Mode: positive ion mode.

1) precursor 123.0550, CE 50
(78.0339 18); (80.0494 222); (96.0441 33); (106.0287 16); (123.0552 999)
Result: [M+H]+ of C6H6N2O; probably Nicotinamide, NC(=O)c1cccnc1 or a near isomer. Class: Pyridines and derivatives. Confidence 0.73. tR 1.5 min.
Annotated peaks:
  m/z 78.0339 C5H4N+ (CH3NO lost)
  m/z 80.0494 C5H6N+ (HNCO lost)
  m/z 96.0441 C5H6NO+ (HCN lost)
  m/z 106.0287 C6H4NO+ (NH3 lost)
  m/z 123.0552 precursor
Candidates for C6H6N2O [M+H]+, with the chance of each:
  Nicotinamide, NC(=O)c1cccnc1: 0.45
  not listed: 0.55

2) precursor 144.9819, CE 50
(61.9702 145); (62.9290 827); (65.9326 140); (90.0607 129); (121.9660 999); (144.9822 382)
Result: Likely inorganic or metal-containing ion. Confidence 0.65. tR 1.5 min.

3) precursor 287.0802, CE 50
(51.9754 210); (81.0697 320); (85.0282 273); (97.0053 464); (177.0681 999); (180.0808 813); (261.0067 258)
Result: Ion C9H21O6P2+, likely [M+H]+ of C9H20O6P2; structure open. Confidence 0.72. tR 1.5 min.
Annotated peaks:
  m/z 81.0697 C6H9+
  m/z 85.0282 C4H5O2+
  m/z 97.0053 CH6O3P+
  m/z 177.0681 C7H14O3P+
Candidates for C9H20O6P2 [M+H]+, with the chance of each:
  CCC1(COP(C)(=O)OC)COP(C)(=O)OC1: 0.39
  not listed: 0.61

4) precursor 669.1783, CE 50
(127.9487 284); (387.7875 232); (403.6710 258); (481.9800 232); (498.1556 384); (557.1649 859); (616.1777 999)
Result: Candidate ion formulas, none certain: C31H34NaO15+, score 0.38. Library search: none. tR 1.5 min.

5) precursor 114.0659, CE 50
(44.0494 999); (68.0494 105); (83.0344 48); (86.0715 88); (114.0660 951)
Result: [M+H]+ of C4H7N3O, probably Creatinine, CN1CC(=O)NC1=N. Confidence 0.85. tR 1.5 min.
Annotated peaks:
  m/z 44.0494 C2H6N+ (C2H2N2O lost)
  m/z 86.0715 C3H8N3+ (CO lost)
  m/z 114.0660 precursor
Candidates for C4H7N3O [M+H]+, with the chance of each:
  Creatinine, CN1CC(=O)NC1=N: 0.85
  not listed: 0.15

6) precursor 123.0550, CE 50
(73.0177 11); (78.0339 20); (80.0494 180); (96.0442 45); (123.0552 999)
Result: [M+H]+ of C6H6N2O; probably Nicotinamide, NC(=O)c1cccnc1 or a near isomer. Class: Pyridines and derivatives. Confidence 0.72. tR 1.6 min.
Annotated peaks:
  m/z 78.0339 C5H4N+ (CH3NO lost)
  m/z 80.0494 C5H6N+ (HNCO lost)
  m/z 96.0442 C5H6NO+ (HCN lost)
  m/z 123.0552 precursor
Candidates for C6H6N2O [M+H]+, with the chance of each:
  Nicotinamide, NC(=O)c1cccnc1: 0.45
  not listed: 0.55

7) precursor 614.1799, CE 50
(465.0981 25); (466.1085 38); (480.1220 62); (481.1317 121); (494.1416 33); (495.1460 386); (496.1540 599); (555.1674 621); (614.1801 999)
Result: Tentatively 5'-Methylthioinosine, CSCC1OC(n2cnc3c(=O)[nH]cnc32)C(O)C1O (C11H14N4O4S, [2M+NH4]+). Another ion of the same compound would help confirm this. Confidence 0.62. tR 1.6 min.
Annotated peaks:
  m/z 481.1317 C19H25N6O5S2+
  m/z 614.1801 precursor

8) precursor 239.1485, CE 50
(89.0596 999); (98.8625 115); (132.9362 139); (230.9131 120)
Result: Tentatively pentaethylene glycol, OCCOCCOCCOCCOCCO (C10H22O6, [M+H]+). Confidence 0.51. tR 1.6 min.
Annotated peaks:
  m/z 89.0596 C4H9O2+
Candidates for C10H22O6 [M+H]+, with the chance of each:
  pentaethylene glycol, OCCOCCOCCOCCOCCO: 0.51
  not listed: 0.49

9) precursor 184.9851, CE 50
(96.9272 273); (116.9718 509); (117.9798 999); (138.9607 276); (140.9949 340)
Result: Likely inorganic or metal-containing ion. Confidence 0.65. tR 1.6 min.

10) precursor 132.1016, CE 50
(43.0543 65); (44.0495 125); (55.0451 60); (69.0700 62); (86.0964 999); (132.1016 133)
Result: [M+H]+ of C6H13NO2; probably Leucine, CC(C)CC(N)C(=O)O or a near isomer. Class: Carboxylic acids and derivatives. Confidence 0.82. tR 1.6 min.
Annotated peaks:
  m/z 43.0543 C3H7+ (C3H7NO2 lost)
  m/z 44.0495 C2H6N+ (C4H8O2 lost)
  m/z 69.0700 C5H9+ (CH5NO2 lost)
  m/z 86.0964 C5H12N+ (CH2O2 lost)
  m/z 132.1016 precursor
Candidates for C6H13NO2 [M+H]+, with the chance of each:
  Leucine, CC(C)CC(N)C(=O)O: 0.82
  not listed: 0.18

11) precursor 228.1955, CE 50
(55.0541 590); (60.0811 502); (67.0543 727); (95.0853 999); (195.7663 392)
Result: Ion C13H26NO2+, likely [M+H]+ of C13H25NO2; structure open. Confidence 0.72. tR 1.6 min.
Annotated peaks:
  m/z 55.0541 C4H7+
  m/z 60.0811 C3H10N+
  m/z 67.0543 C5H7+
  m/z 95.0853 C7H11+

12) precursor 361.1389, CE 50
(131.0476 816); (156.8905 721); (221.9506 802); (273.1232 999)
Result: Ion formula C18H21N2O6+; adduct and structure open. This scan alone may not settle the call. Some main peaks are unassigned, so the spectrum may be mixed. tR 1.6 min.

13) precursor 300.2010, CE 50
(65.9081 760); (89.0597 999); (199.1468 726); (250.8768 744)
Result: Ion formula C12H30NO7+; adduct and structure open. This scan alone may not settle the call. Some main peaks are unassigned, so the spectrum may be mixed. tR 1.6 min.

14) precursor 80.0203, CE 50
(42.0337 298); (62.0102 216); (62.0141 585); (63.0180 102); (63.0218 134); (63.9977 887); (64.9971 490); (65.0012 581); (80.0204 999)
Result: Formula: undetermined. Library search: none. The spectrum may be mixed. tR 1.6 min.

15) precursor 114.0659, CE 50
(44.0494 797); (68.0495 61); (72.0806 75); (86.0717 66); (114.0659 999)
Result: [M+H]+ of C4H7N3O, probably Creatinine, CN1CC(=O)NC1=N. Class: Carboxylic acids and derivatives. Confidence 0.86. tR 1.6 min.
Annotated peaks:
  m/z 44.0494 C2H6N+ (C2H2N2O lost)
  m/z 86.0717 C3H8N3+ (CO lost)
  m/z 114.0659 precursor
Candidates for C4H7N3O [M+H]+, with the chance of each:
  Creatinine, CN1CC(=O)NC1=N: 0.86
  not listed: 0.14

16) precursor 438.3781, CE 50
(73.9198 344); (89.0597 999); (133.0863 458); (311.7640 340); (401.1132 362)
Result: Ion formula probably C23H52NO6+. Confidence 0.51. tR 1.6 min.
Candidates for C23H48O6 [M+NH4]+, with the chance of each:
  2-[2-[2-[2-(2-tridecoxyethoxy)ethoxy]ethoxy]ethoxy]ethanol, CCCCCCCCCCCCCOCCOCCOCCOCCOCCO: 0.14
  not listed: 0.86

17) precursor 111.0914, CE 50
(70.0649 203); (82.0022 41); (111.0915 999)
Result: Ion formula C6H11N2+; adduct and structure open. This scan alone may not settle the call. Confidence 0.98. tR 1.6 min.
Annotated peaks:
  m/z 70.0649 C4H8N+ (C2H3N lost)
  m/z 111.0915 precursor

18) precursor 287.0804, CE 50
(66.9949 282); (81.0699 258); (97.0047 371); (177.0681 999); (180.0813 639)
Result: Ion C9H21O6P2+, likely [M+H]+ of C9H20O6P2; structure open. Confidence 0.73. tR 1.6 min.
Annotated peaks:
  m/z 81.0699 C6H9+
  m/z 97.0047 CH6O3P+
  m/z 177.0681 C7H14O3P+
Candidates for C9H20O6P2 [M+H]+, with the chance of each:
  CCC1(COP(C)(=O)OC)COP(C)(=O)OC1: 0.40
  not listed: 0.60

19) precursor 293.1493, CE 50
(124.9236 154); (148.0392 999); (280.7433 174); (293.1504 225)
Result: Ion formula probably C15H21N2O4+. This scan alone may not settle the call. Confidence 0.87. tR 1.6 min.
Annotated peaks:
  m/z 148.0392 C8H6NO2+
  m/z 293.1504 precursor

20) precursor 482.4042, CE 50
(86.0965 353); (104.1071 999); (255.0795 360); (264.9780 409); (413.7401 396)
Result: Ion formula probably C25H56NO7+. This scan alone may not settle the call. Confidence 0.74. tR 1.6 min.

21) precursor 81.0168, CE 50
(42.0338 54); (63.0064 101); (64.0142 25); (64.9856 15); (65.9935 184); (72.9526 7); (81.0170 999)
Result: Precursor loses H2O to 63.0064. By mass alone: 42.0338 C2H4N+. Formula: undetermined. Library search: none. tR 1.6 min.

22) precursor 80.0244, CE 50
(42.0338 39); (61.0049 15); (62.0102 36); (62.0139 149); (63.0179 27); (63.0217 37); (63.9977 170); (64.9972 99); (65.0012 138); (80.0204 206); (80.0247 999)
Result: Ion formula C2H7OS+; adduct and structure open. The selected precursor is its M+1 isotope peak. tR 1.6 min.

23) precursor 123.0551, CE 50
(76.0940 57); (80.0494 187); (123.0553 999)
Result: Tentatively Nicotinamide, NC(=O)c1cccnc1 (C6H6N2O, [M+H]+). This scan alone may not settle the call. Confidence 0.56. tR 1.7 min.
Annotated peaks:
  m/z 80.0494 C5H6N+ (HNCO lost)
  m/z 123.0553 precursor
Candidates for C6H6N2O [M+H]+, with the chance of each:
  Nicotinamide, NC(=O)c1cccnc1: 0.56
  Isonicotinamide, NC(=O)c1ccncc1: 0.11
  not listed: 0.33

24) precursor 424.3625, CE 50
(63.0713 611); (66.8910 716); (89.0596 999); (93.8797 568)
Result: Ion formula probably C22H50NO6+. This scan alone may not settle the call. Some main peaks are unassigned, so the spectrum may be mixed. tR 1.7 min.

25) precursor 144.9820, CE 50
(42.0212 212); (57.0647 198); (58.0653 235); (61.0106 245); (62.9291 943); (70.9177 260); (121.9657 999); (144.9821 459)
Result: Likely inorganic or metal-containing ion. This scan alone may not settle the call. Confidence 0.78. tR 1.7 min.

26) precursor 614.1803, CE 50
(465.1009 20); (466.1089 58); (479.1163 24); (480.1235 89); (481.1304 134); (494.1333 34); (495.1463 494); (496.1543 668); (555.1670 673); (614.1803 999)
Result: Tentatively 5'-Methylthioinosine, CSCC1OC(n2cnc3c(=O)[nH]cnc32)C(O)C1O (C11H14N4O4S, [2M+NH4]+). Another ion of the same compound would help confirm this. Confidence 0.60. tR 1.7 min.
Annotated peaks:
  m/z 480.1235 C17H22N9O4S2+
  m/z 494.1333 C20H24N5O8S+
  m/z 496.1543 C18H26N9O4S2+
  m/z 614.1803 precursor

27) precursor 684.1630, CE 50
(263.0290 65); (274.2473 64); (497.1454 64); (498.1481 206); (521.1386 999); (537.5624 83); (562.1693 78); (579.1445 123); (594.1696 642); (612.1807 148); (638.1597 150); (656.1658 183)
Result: Candidate ion formulas, none certain: C24H35N3O18P+, score 0.23. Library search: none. tR 1.7 min.

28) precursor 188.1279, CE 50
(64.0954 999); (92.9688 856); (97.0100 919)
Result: Ion formula C9H18NO3+; adduct and structure open. This scan alone may not settle the call. Some main peaks are unassigned, so the spectrum may be mixed. tR 1.7 min.

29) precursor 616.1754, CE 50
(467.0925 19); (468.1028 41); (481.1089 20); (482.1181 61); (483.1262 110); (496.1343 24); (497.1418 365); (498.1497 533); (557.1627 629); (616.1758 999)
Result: Candidate ion formulas, none certain: C24H36NNaO14P+, score 0.35. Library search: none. tR 1.7 min.

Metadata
Mass spectrometer: Thermo Orbitrap Exploris 240
Sample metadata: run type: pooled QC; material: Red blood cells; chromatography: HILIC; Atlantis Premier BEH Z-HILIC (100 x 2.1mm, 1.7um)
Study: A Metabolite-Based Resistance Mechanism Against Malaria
